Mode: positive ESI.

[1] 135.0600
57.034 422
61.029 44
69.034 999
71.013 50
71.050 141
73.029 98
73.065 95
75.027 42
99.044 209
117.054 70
By mass alone: 73.065 C4H9O+, 71.050 C4H7O+, 57.034 C3H5O+. tR 1.5 min.

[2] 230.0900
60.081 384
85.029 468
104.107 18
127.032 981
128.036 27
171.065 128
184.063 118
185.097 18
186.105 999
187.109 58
By mass alone: 85.029 C4H5O2+, 60.081 C3H10N+. tR 1.5 min.

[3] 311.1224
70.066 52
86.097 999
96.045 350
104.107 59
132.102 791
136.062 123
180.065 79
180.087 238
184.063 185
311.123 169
Ion formula probably C14H19N2O6+. tR 1.6 min.

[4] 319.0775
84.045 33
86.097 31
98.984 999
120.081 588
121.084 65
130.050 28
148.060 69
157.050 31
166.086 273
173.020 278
Neutral losses: C6H10O4 to 173.020. tR 2.1 min.

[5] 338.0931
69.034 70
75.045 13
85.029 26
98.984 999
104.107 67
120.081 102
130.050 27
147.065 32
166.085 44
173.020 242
By mass alone: 120.081 C8H10N+, 104.107 C5H14NO+, 69.034 C4H5O+. tR 2.1 min.

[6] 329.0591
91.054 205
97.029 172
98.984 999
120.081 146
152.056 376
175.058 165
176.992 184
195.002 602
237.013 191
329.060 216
By mass alone: 120.081 C8H10N+, 97.029 C5H5O2+, 91.054 C7H7+. tR 2.2 min.

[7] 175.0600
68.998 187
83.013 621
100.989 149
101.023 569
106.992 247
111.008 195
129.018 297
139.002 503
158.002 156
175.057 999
Neutral losses: C2H6O to 129.018. By mass alone: 101.023 C4H5O3+, 83.013 C4H3O2+. tR 2.3 min.

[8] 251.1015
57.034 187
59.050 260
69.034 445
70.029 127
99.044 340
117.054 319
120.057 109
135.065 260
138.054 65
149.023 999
Likely formula C12H14N2O4 ([M+H]+, ion C12H15N2O4+). tR 2.3 min.

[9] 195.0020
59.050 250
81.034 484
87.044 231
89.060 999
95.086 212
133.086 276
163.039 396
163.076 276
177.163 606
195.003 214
Ion formula probably C3H9NaO6P+. This ion alone may not settle the call. Some main peaks are unassigned, so the spectrum may be mixed. tR 2.3 min.

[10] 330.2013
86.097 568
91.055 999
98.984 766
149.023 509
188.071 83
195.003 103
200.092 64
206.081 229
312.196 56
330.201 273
By mass alone: 91.055 C7H7+, 86.097 C5H12N+. tR 2.8 min.

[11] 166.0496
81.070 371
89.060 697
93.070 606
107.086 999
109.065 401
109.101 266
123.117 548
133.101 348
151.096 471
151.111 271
By mass alone: 89.060 C4H9O2+. tR 2.9 min.

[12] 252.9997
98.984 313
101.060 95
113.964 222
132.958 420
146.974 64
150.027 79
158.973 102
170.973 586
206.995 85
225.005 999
Neutral losses: CO to 225.005. By mass alone: 101.060 C5H9O2+. tR 3.2 min.

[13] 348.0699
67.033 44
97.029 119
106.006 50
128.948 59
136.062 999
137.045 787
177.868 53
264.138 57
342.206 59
[M+H]+ of C10H14N5O7P; probably adenosine 5'-monophosphate, Nc1ncnc2c1ncn2C1OC(COP(=O)(O)O)C(O)C1O or a near isomer. Class: Purine nucleotides. tR 3.2 min.
Structure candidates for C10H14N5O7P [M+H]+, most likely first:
adenosine 5'-monophosphate, Nc1ncnc2c1ncn2C1OC(COP(=O)(O)O)C(O)C1O: 0.43
2'-Adenylic acid, Nc1ncnc2c1ncn2C1OC(CO)C(O)C1OP(=O)(O)O: 0.04
3'-AMP, Nc1ncnc2c1ncn2C1OC(CO)C(OP(=O)(O)O)C1O: 0.03
other: 0.50

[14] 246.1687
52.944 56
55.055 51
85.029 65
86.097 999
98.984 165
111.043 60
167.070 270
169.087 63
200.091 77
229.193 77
Ion formula probably C12H24NO4+. Class: Carboxylic acids and derivatives. tR 3.5 min.

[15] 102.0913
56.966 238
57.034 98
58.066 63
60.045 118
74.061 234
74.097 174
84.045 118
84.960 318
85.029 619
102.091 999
Ion formula C5H12NO+; adduct and structure open. tR 3.6 min.

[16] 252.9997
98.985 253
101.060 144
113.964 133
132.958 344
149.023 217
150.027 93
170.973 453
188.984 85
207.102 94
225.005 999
Neutral losses: CO to 225.005. By mass alone: 101.060 C5H9O2+. tR 4.7 min.

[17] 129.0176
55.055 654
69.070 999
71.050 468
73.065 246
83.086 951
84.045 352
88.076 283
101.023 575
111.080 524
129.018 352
Neutral losses: CO to 101.023. By mass alone: 101.023 C4H5O3+. tR 5.4 min.

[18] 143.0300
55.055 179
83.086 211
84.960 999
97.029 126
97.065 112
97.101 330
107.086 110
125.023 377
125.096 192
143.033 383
By mass alone: 55.055 C4H7+. tR 5.5 min.

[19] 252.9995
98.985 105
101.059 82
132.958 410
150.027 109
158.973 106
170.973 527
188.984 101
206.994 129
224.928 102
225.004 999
Ranked ion formulas (unconfirmed): C5H12NaO6P2+, score 0.16. Neutral losses: CO to 225.004, CH2O2 to 206.994, CH2O2 + H2O to 188.984. tR 5.7 min.

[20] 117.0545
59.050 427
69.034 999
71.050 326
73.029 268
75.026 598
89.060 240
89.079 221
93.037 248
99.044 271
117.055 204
Likely formula C5H8O3 ([M+H]+, ion C5H9O3+). tR 6.3 min.

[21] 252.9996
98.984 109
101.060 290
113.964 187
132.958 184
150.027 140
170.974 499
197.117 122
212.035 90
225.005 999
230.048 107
Ranked ion formulas (unconfirmed): C5H12NaO6P2+, score 0.15. Neutral losses: CO to 225.005. By mass alone: 101.060 C5H9O2+. tR 6.5 min.

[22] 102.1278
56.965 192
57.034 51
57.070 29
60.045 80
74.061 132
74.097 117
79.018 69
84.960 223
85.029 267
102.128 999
Likely formula C6H15N ([M+H]+, ion C6H16N+). tR 6.7 min.

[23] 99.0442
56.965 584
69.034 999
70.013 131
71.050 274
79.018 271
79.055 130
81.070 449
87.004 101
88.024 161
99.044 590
Ion formula probably C5H7O2+. tR 6.9 min.

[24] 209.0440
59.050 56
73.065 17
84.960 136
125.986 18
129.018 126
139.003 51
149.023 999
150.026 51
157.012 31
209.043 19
Ion formula probably C10H9O5+. tR 7.0 min.

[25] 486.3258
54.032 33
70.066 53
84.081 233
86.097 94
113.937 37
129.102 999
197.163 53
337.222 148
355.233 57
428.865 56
By mass alone: 86.097 C5H12N+, 84.081 C5H10N+, 70.066 C4H8N+. tR 7.0 min.

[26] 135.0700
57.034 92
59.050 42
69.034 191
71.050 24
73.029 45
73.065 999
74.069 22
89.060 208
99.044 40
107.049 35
By mass alone: 73.065 C4H9O+, 69.034 C4H5O+. tR 7.1 min.

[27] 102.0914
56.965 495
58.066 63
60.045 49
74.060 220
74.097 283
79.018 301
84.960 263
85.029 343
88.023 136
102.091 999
Ion formula C5H12NO+; adduct and structure open. tR 7.1 min.

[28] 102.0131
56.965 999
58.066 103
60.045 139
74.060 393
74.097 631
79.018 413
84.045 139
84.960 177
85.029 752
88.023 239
No annotation. tR 7.2 min.

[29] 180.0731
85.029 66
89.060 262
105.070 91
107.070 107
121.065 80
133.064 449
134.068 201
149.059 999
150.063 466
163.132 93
Likely formula C10H10O3 ([M+H]+, ion C10H11O3+). The selected precursor is its M+1 isotope peak. tR 7.3 min.

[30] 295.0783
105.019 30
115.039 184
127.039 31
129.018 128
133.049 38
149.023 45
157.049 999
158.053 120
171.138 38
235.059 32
Ion formula probably C14H15O7+. tR 7.3 min.

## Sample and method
The study covers: Bacteria, Fungi
MS platform: Q Exactive Plus
Setting: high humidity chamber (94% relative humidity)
Material: building material coupon swab
Data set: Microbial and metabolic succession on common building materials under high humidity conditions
